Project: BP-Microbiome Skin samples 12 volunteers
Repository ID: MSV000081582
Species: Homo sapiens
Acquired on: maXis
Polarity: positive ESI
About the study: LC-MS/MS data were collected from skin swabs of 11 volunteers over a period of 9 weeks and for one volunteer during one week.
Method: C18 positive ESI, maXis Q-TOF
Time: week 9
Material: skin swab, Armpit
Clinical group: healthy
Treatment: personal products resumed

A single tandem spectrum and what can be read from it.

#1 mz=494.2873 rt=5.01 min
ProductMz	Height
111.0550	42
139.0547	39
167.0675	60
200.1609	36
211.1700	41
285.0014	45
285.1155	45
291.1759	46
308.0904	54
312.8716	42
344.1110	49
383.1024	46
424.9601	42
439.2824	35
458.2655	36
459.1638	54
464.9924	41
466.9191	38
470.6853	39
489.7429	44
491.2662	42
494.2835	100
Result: Neutral losses: 2 H2O to 458.2655. Fragments with one fitting formula: 111.0550 C5H7N2O+. Formula: undetermined. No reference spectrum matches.
